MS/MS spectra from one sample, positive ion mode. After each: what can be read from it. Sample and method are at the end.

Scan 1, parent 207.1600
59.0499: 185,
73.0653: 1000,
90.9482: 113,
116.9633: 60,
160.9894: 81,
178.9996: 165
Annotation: Small ions: 73.0653 C4H9O+, 59.0499 C3H7O+. No confident formula. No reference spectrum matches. Eluted at 186 s.

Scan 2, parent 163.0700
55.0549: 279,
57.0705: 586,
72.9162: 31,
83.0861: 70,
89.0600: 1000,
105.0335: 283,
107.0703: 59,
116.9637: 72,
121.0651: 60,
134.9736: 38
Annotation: Small ions: 107.0703 C4H11O3+, 89.0600 C4H9O2+. Commonly read as 89.0600 (polyethylene glycol unit), though other structures fit. Candidate ion formulas, none certain: C5H11N2O4+ 0.34. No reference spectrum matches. Eluted at 186 s.

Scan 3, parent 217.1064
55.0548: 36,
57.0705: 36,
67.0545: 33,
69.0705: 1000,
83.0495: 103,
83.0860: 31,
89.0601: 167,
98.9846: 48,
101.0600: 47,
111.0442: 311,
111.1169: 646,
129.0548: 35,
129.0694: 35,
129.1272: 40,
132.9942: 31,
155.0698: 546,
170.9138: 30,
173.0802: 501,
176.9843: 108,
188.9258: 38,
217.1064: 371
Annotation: Ion C10H17O5+, likely [M+H]+ of C10H16O5; structure open. Eluted at 186 s.
Ranked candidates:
Lactone G (AA-DEG), O=C1CCCCC(=O)OCCOCCO1 as [M+H]+: 0.30
bis(2-hydroxyethyl) hexanedioate, O=C(CCCCC(=O)OCCO)OCCO as [M+H-H2O]+: 0.10
6-[2-(2-hydroxyethoxy)ethoxy]-6-oxohexanoic acid, O=C(O)CCCCC(=O)OCCOCCO as [M+H-H2O]+: 0.03
other: 0.57
Peak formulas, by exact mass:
69.0705 C5H9+
83.0495 C5H7O+
89.0601 C4H9O2+
101.0600 C5H9O2+
111.0442 C6H7O2+
111.1169 C8H15+
129.1272 C8H17O+ loss of C2O4
155.0698 C8H11O3+ loss of C2H6O2
173.0802 C8H13O4+ loss of C2H4O
217.1064 C10H17O5+ precursor

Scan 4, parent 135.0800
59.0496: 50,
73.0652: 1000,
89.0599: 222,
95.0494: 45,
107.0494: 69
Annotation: Composition C9H11O+; not identified further. Eluted at 186 s.

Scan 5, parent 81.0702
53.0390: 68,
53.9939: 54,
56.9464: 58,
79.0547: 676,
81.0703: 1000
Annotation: Tentative composition C6H9+. Eluted at 186 s.

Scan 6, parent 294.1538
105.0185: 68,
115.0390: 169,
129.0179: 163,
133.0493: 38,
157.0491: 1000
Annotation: Likely Triethyl citrate, CCOC(=O)CC(O)(CC(=O)OCC)C(=O)OCC (C12H20O7, [M+NH4]+). Eluted at 186 s.
Ranked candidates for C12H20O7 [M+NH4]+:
Triethyl citrate, CCOC(=O)CC(O)(CC(=O)OCC)C(=O)OCC: 0.88
other: 0.12
Peak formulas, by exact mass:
105.0185 C3H5O4+
115.0390 C5H7O3+
129.0179 C5H5O4+
157.0491 C7H9O4+

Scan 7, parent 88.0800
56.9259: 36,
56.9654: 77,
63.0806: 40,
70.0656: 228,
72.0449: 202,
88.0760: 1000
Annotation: No confident formula. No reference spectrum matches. Eluted at 187 s.

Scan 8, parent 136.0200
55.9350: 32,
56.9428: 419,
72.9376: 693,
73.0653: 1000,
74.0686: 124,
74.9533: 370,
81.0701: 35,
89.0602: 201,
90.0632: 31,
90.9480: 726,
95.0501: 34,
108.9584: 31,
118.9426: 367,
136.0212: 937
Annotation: No confident formula. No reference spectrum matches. Eluted at 187 s.

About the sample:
The study covers: Bacteria, Fungi
Mass spectrometer: Q Exactive Plus
Preparation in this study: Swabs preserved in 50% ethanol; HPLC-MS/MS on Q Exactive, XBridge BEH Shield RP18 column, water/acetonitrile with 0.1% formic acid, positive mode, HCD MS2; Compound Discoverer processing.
Material: building material coupon swab
Setting: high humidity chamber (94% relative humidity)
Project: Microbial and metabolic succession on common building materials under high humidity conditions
Keywords: metabolomics, built environment
